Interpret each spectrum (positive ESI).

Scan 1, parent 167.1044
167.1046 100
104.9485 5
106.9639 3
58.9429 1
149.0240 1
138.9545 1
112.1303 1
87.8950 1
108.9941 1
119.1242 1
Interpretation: Reads as inorganic or metal-containing ion. A better scan would help confirm this. Retention time: 321 s. Energy setting: 40.

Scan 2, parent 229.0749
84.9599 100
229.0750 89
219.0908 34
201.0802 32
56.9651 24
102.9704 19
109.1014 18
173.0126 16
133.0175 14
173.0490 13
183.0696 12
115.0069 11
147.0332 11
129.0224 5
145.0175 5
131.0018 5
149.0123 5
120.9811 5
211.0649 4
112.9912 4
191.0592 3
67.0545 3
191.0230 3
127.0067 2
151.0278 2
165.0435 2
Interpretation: Reads as calcium adduct ion (CaC9H17O4+). Retention time: 322 s. Energy setting: 40.

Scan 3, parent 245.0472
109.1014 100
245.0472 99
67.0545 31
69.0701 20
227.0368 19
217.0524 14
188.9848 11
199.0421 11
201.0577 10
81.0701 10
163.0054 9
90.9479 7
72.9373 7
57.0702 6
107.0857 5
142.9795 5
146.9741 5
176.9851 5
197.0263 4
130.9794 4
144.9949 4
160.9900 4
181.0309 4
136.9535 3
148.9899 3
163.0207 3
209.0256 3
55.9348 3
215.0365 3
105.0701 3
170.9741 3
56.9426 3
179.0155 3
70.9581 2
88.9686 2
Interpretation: Neutral losses: H2O to 227.0368, CO to 217.0524, CH2O2 to 199.0421, C4H8 to 188.9848. Formula candidates: C10H13O5S+ (89% of fragment height). Top candidate: [M+H]+ of C10H12O5S. If C10H13O5S+: fragments: 227.0368 C10H11O4S+, 217.0524 C9H13O4S+, 201.0577 C9H13O3S+, 199.0421 C9H11O3S+, 197.0263 C9H9O3S+, 188.9848 C6H5O5S+, 176.9851 C5H5O5S+, 163.0054 C5H7O4S+, 146.9741 C4H3O4S+, 144.9949 C5H5O3S+, 142.9795 C5H3O3S+, 130.9794 C4H3O3S+, 109.1014 C8H13+, 107.0857 C8H11+, 81.0701 C6H9+, 69.0701 C5H9+, 67.0545 C5H7+, 57.0702 C4H9+. Retention time: 323 s. Energy setting: 40.

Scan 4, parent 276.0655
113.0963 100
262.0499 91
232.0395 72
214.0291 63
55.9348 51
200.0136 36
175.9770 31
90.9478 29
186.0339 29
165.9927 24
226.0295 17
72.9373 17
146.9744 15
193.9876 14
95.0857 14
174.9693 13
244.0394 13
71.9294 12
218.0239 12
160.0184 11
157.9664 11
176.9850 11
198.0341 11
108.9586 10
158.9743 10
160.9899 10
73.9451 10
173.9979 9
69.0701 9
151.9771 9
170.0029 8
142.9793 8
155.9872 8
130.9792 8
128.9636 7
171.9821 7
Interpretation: Reads as iron adduct ion (FeC10H20O5+). Retention time: 323 s. Energy setting: 40.

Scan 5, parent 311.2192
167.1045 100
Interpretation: Best ion formula, uncertain: C16H32NaO4+. Retention time: 323 s. Energy setting: 40.
Peaks: 167.1045 = C8H16NaO2+

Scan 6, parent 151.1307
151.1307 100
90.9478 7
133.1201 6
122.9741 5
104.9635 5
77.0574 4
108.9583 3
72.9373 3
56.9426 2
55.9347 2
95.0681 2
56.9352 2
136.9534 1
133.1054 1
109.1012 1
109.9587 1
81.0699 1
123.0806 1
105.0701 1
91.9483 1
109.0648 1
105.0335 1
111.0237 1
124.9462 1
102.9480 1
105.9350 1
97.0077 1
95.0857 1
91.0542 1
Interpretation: Neutral losses: H2O to 133.1201, C4H8 to 95.0681. Retention time: 323 s. Energy setting: 40.

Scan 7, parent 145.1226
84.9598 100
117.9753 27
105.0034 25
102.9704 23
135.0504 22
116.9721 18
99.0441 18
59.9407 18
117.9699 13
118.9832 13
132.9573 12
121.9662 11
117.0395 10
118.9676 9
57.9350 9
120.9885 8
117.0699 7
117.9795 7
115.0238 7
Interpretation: The ion is C8H17O2+. A better scan would help confirm this. Much of the strong signal is not assigned to this ion. Retention time: 325 s. Energy setting: 40.

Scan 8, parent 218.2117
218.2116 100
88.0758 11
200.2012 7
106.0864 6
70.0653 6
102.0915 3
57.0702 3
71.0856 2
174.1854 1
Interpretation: [M+H]+ of C12H27NO2; best candidate, uncertain: 2-[2-hydroxyethyl(octyl)amino]ethanol, CCCCCCCCN(CCO)CCO. Likely class: Organonitrogen compounds. Retention time: 332 s. Energy setting: 40.
Peaks: 57.0702 = C4H9+; 70.0653 = C4H8N+; 71.0856 = C5H11+; 88.0758 = C4H10NO+; 102.0915 = C5H12NO+; 106.0864 = C4H12NO2+; 174.1854 = C10H24NO+; 200.2012 = C12H26NO+; 218.2116 = C12H28NO2+ (precursor)
Ranked candidates: 2-[2-hydroxyethyl(octyl)amino]ethanol, CCCCCCCCN(CCO)CCO as [M+H]+ 60%; Dodecanoic acid, CCCCCCCCCCCC(=O)O as [M+NH4]+ 7%; none of these 33%

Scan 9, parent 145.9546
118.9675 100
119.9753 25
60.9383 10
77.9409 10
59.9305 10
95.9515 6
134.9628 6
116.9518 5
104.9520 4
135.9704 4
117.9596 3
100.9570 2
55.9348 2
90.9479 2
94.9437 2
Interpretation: Reads as inorganic or metal-containing ion. Retention time: 333 s. Energy setting: 40.

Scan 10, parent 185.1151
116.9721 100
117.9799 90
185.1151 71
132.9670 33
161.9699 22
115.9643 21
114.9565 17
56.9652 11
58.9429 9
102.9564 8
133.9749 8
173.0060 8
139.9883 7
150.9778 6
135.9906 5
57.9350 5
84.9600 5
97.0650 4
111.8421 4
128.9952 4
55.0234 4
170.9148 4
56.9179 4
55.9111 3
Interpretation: Reads as inorganic or metal-containing ion. Retention time: 335 s. Energy setting: 40.

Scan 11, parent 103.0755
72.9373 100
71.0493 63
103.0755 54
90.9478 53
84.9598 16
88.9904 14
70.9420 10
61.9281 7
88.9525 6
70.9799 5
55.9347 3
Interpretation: Ion C5H11O2+, likely [M+H]+ of C5H10O2; structure open. Much of the strong signal is not assigned to this ion. Retention time: 337 s. Energy setting: 40.

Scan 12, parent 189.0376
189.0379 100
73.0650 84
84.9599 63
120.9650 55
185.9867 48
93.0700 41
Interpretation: Reads as inorganic or metal-containing ion. A better scan would help confirm this. Retention time: 339 s. Energy setting: 40.

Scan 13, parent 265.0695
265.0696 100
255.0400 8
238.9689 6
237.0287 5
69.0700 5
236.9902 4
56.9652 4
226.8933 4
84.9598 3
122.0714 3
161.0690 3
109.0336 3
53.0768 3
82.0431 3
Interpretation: The ion is C12H10N4NaO2+. This ion alone may not settle the call. Retention time: 340 s. Energy setting: 40.

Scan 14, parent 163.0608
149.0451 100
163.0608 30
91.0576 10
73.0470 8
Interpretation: Reads as siloxane background ion. Retention time: 341 s. Energy setting: 40.

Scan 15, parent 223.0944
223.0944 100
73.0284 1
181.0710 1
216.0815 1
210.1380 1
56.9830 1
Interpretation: The ion is C10H16NaO4+. This ion alone may not settle the call. Retention time: 345 s. Energy setting: 40.

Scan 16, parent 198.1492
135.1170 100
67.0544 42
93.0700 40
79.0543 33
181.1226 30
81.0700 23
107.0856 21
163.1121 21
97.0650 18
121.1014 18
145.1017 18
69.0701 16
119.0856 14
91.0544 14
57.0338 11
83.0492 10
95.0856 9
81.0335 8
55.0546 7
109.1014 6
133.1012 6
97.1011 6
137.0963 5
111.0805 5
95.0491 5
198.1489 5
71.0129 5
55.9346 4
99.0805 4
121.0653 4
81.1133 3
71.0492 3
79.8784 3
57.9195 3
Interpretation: Best ion formula, uncertain: C11H20NO2+. The call may need more than this one scan. Retention time: 346 s. Energy setting: 40.
Peaks: 55.0546 = C4H7+; 57.0338 = C3H5O+; 67.0544 = C5H7+; 69.0701 = C5H9+; 71.0129 = C3H3O2+; 79.0543 = C6H7+; 81.0335 = C5H5O+; 81.0700 = C6H9+; 83.0492 = C5H7O+; 91.0544 = C7H7+; 93.0700 = C7H9+; 95.0491 = C6H7O+; 95.0856 = C7H11+; 97.0650 = C6H9O+; 97.1011 = C7H13+; 99.0805 = C6H11O+; 107.0856 = C8H11+; 109.1014 = C8H13+; 111.0805 = C7H11O+; 119.0856 = C9H11+; 121.1014 = C9H13+; 133.1012 = C10H13+; 135.1170 = C10H15+; 137.0963 = C9H13O+; 145.1017 = C11H13+; 163.1121 = C11H15O+; 181.1226 = C11H17O2+; 198.1489 = C11H20NO2+ (precursor)

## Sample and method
Organism or sample type: Mus musculus
MS platform: Thermo Q Exactive HF hybrid Orbitrap
Time: 2 days
Genotype: wild type
Method: positive mode, BEH C18
Treatment: room temperature control 23 C
Material: brown adipose tissue
Project: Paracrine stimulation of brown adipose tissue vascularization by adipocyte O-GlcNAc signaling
